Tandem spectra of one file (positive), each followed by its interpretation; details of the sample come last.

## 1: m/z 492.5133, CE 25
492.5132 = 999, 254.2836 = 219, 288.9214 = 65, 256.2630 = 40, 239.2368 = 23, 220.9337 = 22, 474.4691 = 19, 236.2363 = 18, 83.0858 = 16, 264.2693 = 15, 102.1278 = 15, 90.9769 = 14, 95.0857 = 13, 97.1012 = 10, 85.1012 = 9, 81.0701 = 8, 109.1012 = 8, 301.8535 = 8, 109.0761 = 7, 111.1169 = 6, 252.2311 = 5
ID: Tentative composition C33H66NO+. (p = 0.57). Eluted at 15.4 min.
Annotated peaks: 83.0858 = C6H11+ | 95.0857 = C7H11+ | 97.1012 = C7H13+ | 102.1278 = C6H16N+ | 239.2368 = C16H31O+ | 254.2836 = C17H36N+ | 256.2630 = C16H34NO+ | 264.2693 = C18H34N+ | 492.5132 = C33H66NO+ precursor
Candidates for C33H65NO [M+H]+, with the chance of each: CCCCCCCCC=CCCCCCCCNC(=O)CCCCCCCCCCCCCCC (in silico) 0.16 | something else 0.84

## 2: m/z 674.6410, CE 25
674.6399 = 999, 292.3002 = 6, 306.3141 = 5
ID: Probably Cer 42:0;O2, C42H85NO3, as [M+Na]+. Another ion of the same compound would help confirm this. (p = 0.72). Eluted at 15.5 min.
Annotated peaks: 292.3002 = C20H38N+ | 306.3141 = C19H41NNa+ | 674.6399 = C42H85NNaO3+ precursor

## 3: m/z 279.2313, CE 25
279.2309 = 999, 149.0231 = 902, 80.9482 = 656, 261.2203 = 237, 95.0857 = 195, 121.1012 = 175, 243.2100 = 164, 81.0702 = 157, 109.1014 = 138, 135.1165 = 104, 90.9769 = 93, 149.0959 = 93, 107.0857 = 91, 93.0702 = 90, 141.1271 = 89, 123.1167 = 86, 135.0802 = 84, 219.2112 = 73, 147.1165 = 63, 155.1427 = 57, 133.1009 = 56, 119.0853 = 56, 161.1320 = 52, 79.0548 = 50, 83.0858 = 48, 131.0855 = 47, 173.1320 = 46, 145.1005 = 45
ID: Ion formula C18H31O2+; adduct and structure open. Eluted at 15.5 min.

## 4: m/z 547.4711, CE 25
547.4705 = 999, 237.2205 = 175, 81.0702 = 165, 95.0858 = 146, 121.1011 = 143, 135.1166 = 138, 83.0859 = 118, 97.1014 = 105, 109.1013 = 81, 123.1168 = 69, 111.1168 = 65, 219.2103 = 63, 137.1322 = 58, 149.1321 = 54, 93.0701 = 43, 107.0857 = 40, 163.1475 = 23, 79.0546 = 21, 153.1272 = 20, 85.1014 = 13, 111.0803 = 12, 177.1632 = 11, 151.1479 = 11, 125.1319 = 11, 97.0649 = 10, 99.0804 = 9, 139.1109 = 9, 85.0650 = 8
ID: Tentative composition C35H63O4+. Eluted at 15.5 min.
Annotated peaks: 79.0546 = C6H7+ | 81.0702 = C6H9+ | 83.0859 = C6H11+ | 85.0650 = C5H9O+ | 85.1014 = C6H13+ | 93.0701 = C7H9+ | 95.0858 = C7H11+ | 97.0649 = C6H9O+ | 97.1014 = C7H13+ | 99.0804 = C6H11O+ | 107.0857 = C8H11+ | 109.1013 = C8H13+ | 111.0803 = C7H11O+ | 111.1168 = C8H15+ | 121.1011 = C9H13+ | 123.1168 = C9H15+ | 125.1319 = C9H17+ | 135.1166 = C10H15+ | 137.1322 = C10H17+ | 139.1109 = C9H15O+ | 149.1321 = C11H17+ | 151.1479 = C11H19+ | 153.1272 = C10H17O+ | 163.1475 = C12H19+ | 177.1632 = C13H21+ | 219.2103 = C16H27+ | 237.2205 = C16H29O+ | 547.4705 = C35H63O4+ precursor

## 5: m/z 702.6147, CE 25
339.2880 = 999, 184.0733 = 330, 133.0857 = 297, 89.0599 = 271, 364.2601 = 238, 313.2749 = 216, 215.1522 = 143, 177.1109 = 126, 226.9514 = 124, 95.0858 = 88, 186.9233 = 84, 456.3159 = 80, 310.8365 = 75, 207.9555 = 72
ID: Low-mass fragments fit 133.0857 C6H13O3+, 95.0858 C7H11+, 89.0599 C4H9O2+. Often a marker: 133.0857 (polyethylene glycol unit), 89.0599 (polyethylene glycol unit); isomers are possible. Eluted at 15.4 min.

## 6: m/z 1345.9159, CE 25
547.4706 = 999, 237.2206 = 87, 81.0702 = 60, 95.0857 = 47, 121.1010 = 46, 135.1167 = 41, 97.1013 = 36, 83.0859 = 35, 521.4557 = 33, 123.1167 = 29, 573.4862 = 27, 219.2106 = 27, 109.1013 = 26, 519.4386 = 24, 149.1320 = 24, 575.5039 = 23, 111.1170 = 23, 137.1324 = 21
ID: Tentative composition C73H135O17P2+. Some main peaks are unassigned, so the spectrum may be mixed. Eluted at 15.4 min.

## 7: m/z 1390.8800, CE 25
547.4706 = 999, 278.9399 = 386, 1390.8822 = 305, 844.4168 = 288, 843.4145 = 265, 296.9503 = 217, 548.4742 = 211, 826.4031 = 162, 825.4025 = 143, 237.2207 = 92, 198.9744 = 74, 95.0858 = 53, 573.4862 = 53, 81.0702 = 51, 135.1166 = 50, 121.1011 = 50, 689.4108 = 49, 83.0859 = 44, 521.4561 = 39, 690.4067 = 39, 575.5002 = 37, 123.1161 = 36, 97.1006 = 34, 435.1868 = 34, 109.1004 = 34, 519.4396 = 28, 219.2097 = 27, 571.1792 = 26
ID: Low-mass fragments fit 135.1166 C10H15+, 121.1011 C9H13+, 95.0858 C7H11+, 81.0702 C6H9+. Eluted at 15.4 min.

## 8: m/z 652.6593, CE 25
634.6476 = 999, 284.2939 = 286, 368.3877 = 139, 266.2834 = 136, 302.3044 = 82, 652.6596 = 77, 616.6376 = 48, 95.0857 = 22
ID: Ion formula C42H86NO3+; adduct and structure open. Eluted at 15.4 min.

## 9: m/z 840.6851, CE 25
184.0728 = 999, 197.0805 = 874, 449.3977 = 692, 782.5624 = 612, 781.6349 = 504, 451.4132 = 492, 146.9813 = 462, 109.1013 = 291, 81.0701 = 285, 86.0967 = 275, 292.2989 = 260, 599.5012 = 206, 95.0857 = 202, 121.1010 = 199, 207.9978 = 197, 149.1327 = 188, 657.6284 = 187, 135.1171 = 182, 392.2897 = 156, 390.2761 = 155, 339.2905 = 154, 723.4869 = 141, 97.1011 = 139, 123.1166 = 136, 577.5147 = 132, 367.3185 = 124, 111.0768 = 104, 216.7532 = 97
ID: Low-mass fragments fit 149.1327 C11H17+, 135.1171 C10H15+, 123.1166 C9H15+, 121.1010 C9H13+, 109.1013 C8H13+, 97.1011 C7H13+, 95.0857 C7H11+, 86.0967 C5H12N+, 81.0701 C6H9+. Eluted at 15.4 min.

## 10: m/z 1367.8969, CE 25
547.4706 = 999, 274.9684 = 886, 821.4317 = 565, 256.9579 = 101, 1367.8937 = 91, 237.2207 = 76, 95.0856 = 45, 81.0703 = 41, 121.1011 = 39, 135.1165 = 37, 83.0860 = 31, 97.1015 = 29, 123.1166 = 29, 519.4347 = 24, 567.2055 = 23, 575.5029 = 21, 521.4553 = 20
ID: Tentative composition C73H134NaO17P2+. Some main peaks are unassigned, so the spectrum may be mixed. Eluted at 15.4 min.

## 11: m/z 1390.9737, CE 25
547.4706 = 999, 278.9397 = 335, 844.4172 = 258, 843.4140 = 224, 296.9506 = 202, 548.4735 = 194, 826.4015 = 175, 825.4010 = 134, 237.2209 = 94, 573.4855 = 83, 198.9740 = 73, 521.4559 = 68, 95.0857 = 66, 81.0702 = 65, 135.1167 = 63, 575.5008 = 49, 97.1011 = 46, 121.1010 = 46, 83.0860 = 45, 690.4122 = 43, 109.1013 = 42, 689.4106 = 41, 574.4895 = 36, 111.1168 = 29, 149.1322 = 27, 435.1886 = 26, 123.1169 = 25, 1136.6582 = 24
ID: Low-mass fragments fit 135.1167 C10H15+, 95.0857 C7H11+, 81.0702 C6H9+. The spectrum may be mixed. Eluted at 15.4 min.

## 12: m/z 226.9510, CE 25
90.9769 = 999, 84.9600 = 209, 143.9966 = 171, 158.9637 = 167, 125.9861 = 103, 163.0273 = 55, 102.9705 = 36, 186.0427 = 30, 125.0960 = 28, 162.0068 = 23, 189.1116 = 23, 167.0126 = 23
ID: Reads as inorganic or metal-containing ion. (p = 0.80). Eluted at 15.5 min.

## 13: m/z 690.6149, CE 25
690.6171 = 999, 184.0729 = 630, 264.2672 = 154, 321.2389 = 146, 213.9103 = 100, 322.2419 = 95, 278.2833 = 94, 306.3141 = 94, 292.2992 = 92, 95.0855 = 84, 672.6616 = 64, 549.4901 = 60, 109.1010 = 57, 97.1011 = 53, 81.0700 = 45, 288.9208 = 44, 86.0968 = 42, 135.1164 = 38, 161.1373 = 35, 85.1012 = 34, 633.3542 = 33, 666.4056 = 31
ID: Tentative formulas, best first: C40H85NO5P+, score 0.12. Low-mass fragments fit 135.1164 C10H15+, 109.1010 C8H13+, 97.1011 C7H13+, 95.0855 C7H11+, 86.0968 C5H12N+, 85.1012 C6H13+, 81.0700 C6H9+. Eluted at 15.4 min.

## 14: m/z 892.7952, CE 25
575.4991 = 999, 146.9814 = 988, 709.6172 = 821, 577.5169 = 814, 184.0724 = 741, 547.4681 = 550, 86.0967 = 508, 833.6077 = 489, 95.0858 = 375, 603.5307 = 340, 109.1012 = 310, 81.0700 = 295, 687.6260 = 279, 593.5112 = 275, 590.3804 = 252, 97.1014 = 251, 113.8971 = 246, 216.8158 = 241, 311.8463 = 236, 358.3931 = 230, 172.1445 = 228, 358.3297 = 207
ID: Low-mass fragments fit 172.1445 C8H18N3O+, 109.1012 C8H13+, 97.1014 C7H13+, 95.0858 C7H11+, 86.0967 C5H12N+, 81.0700 C6H9+. Eluted at 15.4 min.

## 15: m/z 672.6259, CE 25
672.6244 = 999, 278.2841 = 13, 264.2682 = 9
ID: A weak lead: Cer 42:1;O2, C42H83NO3, [M+Na]+. Another ion of the same compound would help confirm this. (p = 0.56). Eluted at 15.4 min.
Annotated peaks: 264.2682 = C18H34N+ | 278.2841 = C19H36N+ | 672.6244 = C42H83NNaO3+ precursor

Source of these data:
Organism or sample type: Homo sapiens
MS platform: ABI Sciex 6600 TripleTOF
Material: Cultured cells
Genotype: wild type
Strain: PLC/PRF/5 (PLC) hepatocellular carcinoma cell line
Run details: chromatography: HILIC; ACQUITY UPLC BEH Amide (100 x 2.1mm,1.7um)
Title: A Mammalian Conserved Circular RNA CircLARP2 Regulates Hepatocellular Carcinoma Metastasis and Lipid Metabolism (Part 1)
